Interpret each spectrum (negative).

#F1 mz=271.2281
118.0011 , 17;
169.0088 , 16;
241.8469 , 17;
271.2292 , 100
Best ion formula, uncertain: C16H31O3-. tR 288 s. Collision energy 25.

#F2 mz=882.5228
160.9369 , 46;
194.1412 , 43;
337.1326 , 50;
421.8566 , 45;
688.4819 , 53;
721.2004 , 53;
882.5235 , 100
Ion formula C47H78O13P-; adduct and structure open. The selected precursor is its M+1 isotope peak. tR 393 s. Collision energy 25.

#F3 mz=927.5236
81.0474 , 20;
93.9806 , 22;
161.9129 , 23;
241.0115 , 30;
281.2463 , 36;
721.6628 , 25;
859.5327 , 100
Best ion formula, uncertain: C48H80O15P-. Estimated probability 0.55. tR 444 s. Collision energy 25.
Peak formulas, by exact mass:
241.0115: C6H10O8P-

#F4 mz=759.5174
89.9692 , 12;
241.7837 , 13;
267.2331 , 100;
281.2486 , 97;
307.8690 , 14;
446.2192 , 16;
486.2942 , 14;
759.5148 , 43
C41H76O10P-; most likely C41H77O10P as [M-H]-. No structure assigned. Estimated probability 0.72. tR 435 s. Collision energy 25.
Peak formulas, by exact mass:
267.2331: C17H31O2-
281.2486: C18H33O2-
759.5148: precursor

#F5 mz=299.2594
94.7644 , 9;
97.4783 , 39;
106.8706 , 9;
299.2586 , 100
Best ion formula, uncertain: C18H35O3-. A better scan would help confirm this. tR 216 s. Collision energy 25.

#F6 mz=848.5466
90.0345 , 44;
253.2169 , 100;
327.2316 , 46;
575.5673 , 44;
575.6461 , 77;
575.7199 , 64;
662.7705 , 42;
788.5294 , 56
Best ion formula, uncertain: C47H79NO10P-. A better scan would help confirm this. tR 428 s. Collision energy 25.

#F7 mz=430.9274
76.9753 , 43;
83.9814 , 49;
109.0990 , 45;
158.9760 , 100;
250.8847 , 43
Likely inorganic or metal-containing ion. Estimated probability 0.65. tR 345 s. Collision energy 25.

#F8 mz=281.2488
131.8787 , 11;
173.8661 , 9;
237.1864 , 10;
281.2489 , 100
Ion formula C18H33O2-; adduct and structure open. tR 246 s. Collision energy 25.

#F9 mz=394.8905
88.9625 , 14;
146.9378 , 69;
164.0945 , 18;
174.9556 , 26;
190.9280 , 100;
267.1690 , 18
Likely inorganic or metal-containing ion. Estimated probability 0.80. tR 334 s. Collision energy 25.

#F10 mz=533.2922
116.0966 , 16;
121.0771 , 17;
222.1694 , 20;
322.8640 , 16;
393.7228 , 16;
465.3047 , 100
Best ion formula, uncertain: C28H46NaO6S-. This ion alone may not settle the call. Estimated probability 0.54. tR 207 s. Collision energy 25.
Peak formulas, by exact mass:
465.3047: C27H45O4S-

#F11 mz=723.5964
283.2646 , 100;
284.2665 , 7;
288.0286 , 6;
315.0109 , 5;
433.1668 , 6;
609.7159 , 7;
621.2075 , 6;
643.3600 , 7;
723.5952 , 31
Candidate ion formulas, none certain: C46H80N2O2P- 0.18. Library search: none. tR 247 s. Collision energy 25.

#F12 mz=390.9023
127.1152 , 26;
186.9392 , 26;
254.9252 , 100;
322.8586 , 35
Probably not a sample metabolite as such: salt cluster ion, C2H7N2O13Na2K2-. Estimated probability 0.97. tR 169 s. Collision energy 25.

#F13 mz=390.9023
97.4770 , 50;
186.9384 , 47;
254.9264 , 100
Probably not a sample metabolite as such: salt cluster ion, C2H7N2O13Na2K2-. Estimated probability 0.97. tR 206 s. Collision energy 25.

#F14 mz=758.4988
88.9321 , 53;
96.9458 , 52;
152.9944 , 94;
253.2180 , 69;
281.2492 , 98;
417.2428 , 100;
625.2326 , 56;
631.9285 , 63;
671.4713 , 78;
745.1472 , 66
Ion formula C40H73NO10P-; adduct and structure open. tR 444 s. Collision energy 25.

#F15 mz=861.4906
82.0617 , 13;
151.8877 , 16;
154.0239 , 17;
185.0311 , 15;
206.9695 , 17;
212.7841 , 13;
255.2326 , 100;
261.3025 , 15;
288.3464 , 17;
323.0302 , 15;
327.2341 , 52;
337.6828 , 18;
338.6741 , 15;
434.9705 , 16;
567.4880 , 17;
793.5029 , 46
Best ion formula, uncertain: C45H75NaO12P-. tR 385 s. Collision energy 25.
Peak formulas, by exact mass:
185.0311: C4H9O8-
206.9695: C5H4O7P-
255.2326: C16H31O2-
323.0302: C12H13NaO7P-
567.4880: C33H69NaO3P-
793.5029: C44H74O10P-

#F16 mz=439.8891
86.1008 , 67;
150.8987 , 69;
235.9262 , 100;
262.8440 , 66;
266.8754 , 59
Likely inorganic or metal-containing ion. Estimated probability 0.65. tR 300 s. Collision energy 25.

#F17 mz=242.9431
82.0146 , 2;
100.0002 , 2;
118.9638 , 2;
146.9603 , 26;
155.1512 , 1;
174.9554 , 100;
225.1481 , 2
Likely inorganic or metal-containing ion. A better scan would help confirm this. Estimated probability 0.78. tR 335 s. Collision energy 25.

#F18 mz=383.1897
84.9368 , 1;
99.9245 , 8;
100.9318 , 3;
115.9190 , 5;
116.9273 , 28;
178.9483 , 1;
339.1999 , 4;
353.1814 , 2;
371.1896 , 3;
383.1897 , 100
Probably not a sample metabolite as such: iron adduct ion, FeC16H38NO3Cl-. Estimated probability 0.51. tR 339 s. Collision energy 25.

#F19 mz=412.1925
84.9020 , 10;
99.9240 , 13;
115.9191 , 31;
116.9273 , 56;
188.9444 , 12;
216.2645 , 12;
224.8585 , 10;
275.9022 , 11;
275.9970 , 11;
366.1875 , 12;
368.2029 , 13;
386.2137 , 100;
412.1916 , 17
Neutral losses: CO2 to 368.2029, CH2O2 to 366.1875. No confident formula. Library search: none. tR 333 s. Collision energy 25.

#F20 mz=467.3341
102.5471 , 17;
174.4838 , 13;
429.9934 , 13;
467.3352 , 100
Best ion formula, uncertain: C23H49NO6P-. The selected precursor is its M+1 isotope peak. tR 193 s. Collision energy 25.

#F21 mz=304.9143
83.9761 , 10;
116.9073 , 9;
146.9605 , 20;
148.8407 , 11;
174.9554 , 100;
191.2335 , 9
Likely inorganic or metal-containing ion. Estimated probability 0.65. tR 243 s. Collision energy 25.

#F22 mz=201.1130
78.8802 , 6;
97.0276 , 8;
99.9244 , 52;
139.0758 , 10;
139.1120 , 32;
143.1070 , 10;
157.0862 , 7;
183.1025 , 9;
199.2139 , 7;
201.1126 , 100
Best ion formula, uncertain: C10H17O4-. This ion alone may not settle the call. The spectrum may be mixed. tR 179 s. Collision energy 25.

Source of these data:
Organism: Homo sapiens
Instrument: Thermo Q Exactive Orbitrap
Preparation in this study: Cell pellets extracted with methanol-chloroform, organic phase dried and reconstituted in 50% isopropanol/acetonitrile; reversed-phase C18 UPLC (CSH), Q Exactive Orbitrap, DDA, positive and negative modes.
This injection: medium: DMEM with 10% fetal bovine serum; extract: methanol-chloroform lipid extraction; genotype: STBD1 knockdown (shSTBD1); strain: RCC4; material: renal cancer cells; method: negative ion mode
Study: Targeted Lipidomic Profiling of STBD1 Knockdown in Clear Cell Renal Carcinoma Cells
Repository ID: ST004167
